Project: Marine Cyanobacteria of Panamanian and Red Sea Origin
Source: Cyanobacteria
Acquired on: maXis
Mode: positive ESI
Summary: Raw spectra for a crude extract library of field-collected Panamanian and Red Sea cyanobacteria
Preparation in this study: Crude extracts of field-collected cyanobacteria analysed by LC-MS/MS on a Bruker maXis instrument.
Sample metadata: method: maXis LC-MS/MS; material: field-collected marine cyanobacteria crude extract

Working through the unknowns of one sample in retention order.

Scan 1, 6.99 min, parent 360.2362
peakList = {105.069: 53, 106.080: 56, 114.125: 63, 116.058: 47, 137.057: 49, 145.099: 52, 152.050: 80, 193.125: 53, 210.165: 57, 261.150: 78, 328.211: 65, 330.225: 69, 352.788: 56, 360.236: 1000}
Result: Losses from the precursor: CH2O to 330.225, CH4O to 328.211. Fragments: 330.225 C21H32NS+, 328.211 C21H30NS+, 152.050 C11H6N+, 145.099 C11H13+, 105.069 C8H9+. Ion C22H34NOS+, likely [M+H]+ of C22H33NOS; structure open.

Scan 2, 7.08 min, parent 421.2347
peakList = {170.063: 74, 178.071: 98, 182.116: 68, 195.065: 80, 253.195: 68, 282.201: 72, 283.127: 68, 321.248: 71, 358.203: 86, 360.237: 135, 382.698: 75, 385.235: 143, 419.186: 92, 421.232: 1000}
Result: Composition C18H39NaO7P+; not identified further. This scan alone may not settle the call.

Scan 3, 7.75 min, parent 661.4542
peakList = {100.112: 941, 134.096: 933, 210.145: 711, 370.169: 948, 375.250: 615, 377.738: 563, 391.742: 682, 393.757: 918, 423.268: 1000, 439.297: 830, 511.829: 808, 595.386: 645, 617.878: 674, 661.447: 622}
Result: Best ion formula, uncertain: C35H65O11+. Another ion of the same compound would help confirm this. Much of the strong signal is not assigned to this ion.

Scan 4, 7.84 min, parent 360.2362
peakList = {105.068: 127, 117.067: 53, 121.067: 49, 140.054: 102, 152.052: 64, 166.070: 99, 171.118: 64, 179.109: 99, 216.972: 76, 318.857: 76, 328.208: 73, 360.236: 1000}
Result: Losses from the precursor: CH4O to 328.208. Peaks explained: 328.208 C21H30NS+, 171.118 C13H15+, 166.070 C9H12NS+, 152.052 C8H10NS+, 140.054 C7H10NS+, 105.068 C8H9+. Ion C22H34NOS+, likely [M+H]+ of C22H33NOS; structure open. Confidence 0.82.
Chance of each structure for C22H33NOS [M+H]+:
- Curacin D, C=CCC(CCC=CC=CCCC=CC1CSC(C2CC2C)=N1)OC (0.47)
- C=CCC(CCC(C)=CC=CCCC=CC1CSC(C2CC2)=N1)OC (0.14)
- C=CCC(O)CCC(C)=CC=CCCC=CC1CSC(C2CC2C)=N1 (0.09)
- not listed (0.30)

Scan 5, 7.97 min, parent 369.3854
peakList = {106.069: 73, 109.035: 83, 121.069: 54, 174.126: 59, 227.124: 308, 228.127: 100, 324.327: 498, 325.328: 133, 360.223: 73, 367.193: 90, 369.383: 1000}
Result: Losses from the precursor: C2H7N to 324.327. Best ion formula, uncertain: C23H49N2O+.

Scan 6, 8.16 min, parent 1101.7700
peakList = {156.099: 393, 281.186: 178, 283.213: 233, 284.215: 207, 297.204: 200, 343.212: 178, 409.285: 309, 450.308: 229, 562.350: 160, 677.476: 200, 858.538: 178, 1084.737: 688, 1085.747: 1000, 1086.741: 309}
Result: Losses from the precursor: NH3 to 1084.737. Best ion formula, uncertain: C54H116N2NaO14P2+. Another ion of the same compound would help confirm this. Confidence 0.56.

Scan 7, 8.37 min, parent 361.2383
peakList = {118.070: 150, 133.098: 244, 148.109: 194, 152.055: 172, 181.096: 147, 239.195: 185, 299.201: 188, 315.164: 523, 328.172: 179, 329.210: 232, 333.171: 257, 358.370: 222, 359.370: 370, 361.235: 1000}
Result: Losses from the precursor: CH4O to 329.210. Best ion formula, uncertain: C22H34NOS+. The selected precursor is its M+1 isotope peak.

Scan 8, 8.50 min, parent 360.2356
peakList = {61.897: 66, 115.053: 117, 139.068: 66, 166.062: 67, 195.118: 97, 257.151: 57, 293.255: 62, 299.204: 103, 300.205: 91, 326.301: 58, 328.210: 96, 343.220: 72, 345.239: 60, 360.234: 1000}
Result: Losses from the precursor: CH4O to 328.210. Best ion formula, uncertain: C22H34NOS+. This scan alone may not settle the call.

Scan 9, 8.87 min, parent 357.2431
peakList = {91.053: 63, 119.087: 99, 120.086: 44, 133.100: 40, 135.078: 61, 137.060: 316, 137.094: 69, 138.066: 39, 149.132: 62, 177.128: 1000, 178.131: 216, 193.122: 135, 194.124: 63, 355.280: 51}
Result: Ion C23H33O3+, likely [M+H]+ of C23H32O3; structure open. Confidence 0.73.

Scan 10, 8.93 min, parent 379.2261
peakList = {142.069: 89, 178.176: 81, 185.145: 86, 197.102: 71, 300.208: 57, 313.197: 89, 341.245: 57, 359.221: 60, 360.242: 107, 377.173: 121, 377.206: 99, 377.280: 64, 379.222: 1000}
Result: Best ion formula, uncertain: C23H32NaO3+. Another ion of the same compound would help confirm this.

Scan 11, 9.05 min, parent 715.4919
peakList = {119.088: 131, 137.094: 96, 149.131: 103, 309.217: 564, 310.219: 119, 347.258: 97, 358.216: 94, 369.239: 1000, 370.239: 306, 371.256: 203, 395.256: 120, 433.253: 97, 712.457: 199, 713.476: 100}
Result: Best ion formula, uncertain: C44H68NaO6+. This scan alone may not settle the call. Confidence 0.85.

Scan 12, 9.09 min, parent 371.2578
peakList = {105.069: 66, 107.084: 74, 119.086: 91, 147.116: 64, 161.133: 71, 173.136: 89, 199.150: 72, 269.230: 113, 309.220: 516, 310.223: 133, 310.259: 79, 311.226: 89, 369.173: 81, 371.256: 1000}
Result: Fragment formulas: 309.220 C22H29O+, 199.150 C15H19+, 161.133 C12H17+, 119.086 C9H11+. Best ion formula, uncertain: C24H35O3+. Confidence 0.74.

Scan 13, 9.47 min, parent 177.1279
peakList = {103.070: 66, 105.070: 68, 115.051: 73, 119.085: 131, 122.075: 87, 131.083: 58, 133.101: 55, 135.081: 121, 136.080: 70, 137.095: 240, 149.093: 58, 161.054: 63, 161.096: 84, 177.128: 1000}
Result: Losses from the precursor: C3H6 to 135.081. Assigned ions: 137.095 C9H13O+, 135.081 C9H11O+, 119.085 C9H11+. Ion C12H17O+, likely [M+H]+ of C12H16O; structure open. Confidence 0.86.
Chance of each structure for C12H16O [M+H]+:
- CC(C)c1ccc(CCC=O)cc1 (0.21)
- 4,4a-dimethyl-5,6,7,8-tetrahydronaphthalen-2-one, CC1=CC(=O)C=C2CCCCC12C (0.09)
- 4a,5-dimethyl-3,4,5,6-tetrahydronaphthalen-2-one, CC1CC=CC2=CC(=O)CCC21C (0.08)
- not listed (0.62)

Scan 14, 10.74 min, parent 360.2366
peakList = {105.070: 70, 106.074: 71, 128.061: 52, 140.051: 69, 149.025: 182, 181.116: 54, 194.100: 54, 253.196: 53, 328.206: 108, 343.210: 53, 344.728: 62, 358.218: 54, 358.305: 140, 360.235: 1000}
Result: Losses from the precursor: NH3 to 343.210. Assigned ions: 328.206 C21H30NS+, 194.100 C11H16NS+, 140.051 C10H6N+, 105.070 C8H9+. Best ion formula, uncertain: C22H34NOS+. Confidence 0.77.

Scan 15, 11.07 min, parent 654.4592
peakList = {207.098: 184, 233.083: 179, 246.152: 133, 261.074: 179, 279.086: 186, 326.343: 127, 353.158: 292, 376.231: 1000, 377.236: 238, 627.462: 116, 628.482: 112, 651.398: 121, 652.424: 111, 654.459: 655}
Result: Main product ions: 376.231 C18H34NO7+, 326.343 C21H44NO+, 279.086 C14H15O6+, 261.074 C14H13O5+, 233.083 C13H13O4+. Best ion formula, uncertain: C36H64NO9+. Confidence 0.53.

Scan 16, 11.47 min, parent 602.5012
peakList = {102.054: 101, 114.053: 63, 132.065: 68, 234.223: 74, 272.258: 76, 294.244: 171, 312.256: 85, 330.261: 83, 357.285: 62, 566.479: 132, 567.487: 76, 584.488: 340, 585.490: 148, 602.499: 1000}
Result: Losses from the precursor: H2O to 584.488, 2 H2O to 566.479. Main product ions: 584.488 C34H66NO6+, 566.479 C34H64NO5+, 294.244 C18H32NO2+. Ion C34H68NO7+, likely [M+H]+ of C34H67NO7; structure open. Confidence 0.79.

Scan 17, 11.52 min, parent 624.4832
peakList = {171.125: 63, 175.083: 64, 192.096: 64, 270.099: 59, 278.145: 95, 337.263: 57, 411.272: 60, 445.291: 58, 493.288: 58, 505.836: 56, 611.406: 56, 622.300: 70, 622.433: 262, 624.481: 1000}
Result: Composition C34H67NNaO7+; not identified further. Another ion of the same compound would help confirm this.

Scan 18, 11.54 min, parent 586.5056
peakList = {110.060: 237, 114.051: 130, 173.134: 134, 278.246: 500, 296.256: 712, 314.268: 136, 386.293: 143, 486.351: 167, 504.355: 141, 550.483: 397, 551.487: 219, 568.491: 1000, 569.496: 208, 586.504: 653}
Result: Losses from the precursor: H2O to 568.491, 2 H2O to 550.483. Main product ions: 568.491 C34H66NO5+, 550.483 C34H64NO4+, 386.293 C21H40NO5+, 296.256 C18H34NO2+, 278.246 C18H32NO+, 110.060 C6H8NO+. Best ion formula, uncertain: C34H68NO6+. Confidence 0.83.

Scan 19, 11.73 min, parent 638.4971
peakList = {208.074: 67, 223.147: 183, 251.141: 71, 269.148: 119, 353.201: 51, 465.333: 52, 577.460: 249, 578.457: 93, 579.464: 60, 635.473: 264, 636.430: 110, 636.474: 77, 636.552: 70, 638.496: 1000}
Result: Composition C35H69NNaO7+; not identified further. Another ion of the same compound would help confirm this.

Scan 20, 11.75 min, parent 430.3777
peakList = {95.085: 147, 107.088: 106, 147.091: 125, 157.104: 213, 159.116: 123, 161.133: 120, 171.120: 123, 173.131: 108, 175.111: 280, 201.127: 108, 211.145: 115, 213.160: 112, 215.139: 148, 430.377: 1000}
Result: Best ion formula, uncertain: C29H49O2+. The selected precursor is its M+1 isotope peak.

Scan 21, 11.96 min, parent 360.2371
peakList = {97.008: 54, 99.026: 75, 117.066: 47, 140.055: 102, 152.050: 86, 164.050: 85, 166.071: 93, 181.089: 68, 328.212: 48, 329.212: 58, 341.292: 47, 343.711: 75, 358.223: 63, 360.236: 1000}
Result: Losses from the precursor: CH4O to 328.212. Best ion formula, uncertain: C22H34NOS+.

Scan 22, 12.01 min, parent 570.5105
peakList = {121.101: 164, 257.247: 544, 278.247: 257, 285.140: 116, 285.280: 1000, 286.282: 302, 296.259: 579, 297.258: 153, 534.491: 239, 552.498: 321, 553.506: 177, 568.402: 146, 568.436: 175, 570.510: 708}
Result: Losses from the precursor: H2O to 552.498, 2 H2O to 534.491. Fragment formulas: 552.498 C34H66NO4+, 534.491 C34H64NO3+, 296.259 C18H34NO2+, 285.280 C18H37O2+, 278.247 C18H32NO+, 257.247 C16H33O2+. Best ion formula, uncertain: C34H68NO5+. Confidence 0.80.

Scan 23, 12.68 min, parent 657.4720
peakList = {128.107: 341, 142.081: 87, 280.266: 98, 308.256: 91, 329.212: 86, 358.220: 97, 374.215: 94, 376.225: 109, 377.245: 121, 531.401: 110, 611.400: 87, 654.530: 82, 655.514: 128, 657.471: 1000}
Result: Composition C38H66NaO7+; not identified further. Another ion of the same compound would help confirm this.

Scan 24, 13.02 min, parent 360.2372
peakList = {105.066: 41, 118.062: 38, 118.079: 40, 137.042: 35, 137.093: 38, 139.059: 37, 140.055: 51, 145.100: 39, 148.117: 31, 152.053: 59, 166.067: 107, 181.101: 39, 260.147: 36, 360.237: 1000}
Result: Fragments: 260.147 C16H22NS+, 181.101 C14H13+, 152.053 C8H10NS+, 145.100 C11H13+, 139.059 C8H11S+, 137.042 C8H9S+. Tentatively Curacin D, C=CCC(CCC=CC=CCCC=CC1CSC(C2CC2C)=N1)OC or a related isomer (C22H33NOS, [M+H]+). Confidence 0.66.
Chance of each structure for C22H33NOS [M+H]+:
- Curacin D, C=CCC(CCC=CC=CCCC=CC1CSC(C2CC2C)=N1)OC (0.66)
- not listed (0.34)

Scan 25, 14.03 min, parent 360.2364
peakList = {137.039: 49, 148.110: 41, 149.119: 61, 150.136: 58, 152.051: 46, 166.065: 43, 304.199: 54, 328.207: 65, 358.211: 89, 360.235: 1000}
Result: Main product ions: 328.207 C21H30NS+, 166.065 C12H8N+. Best ion formula, uncertain: C22H34NOS+. Confidence 0.63.
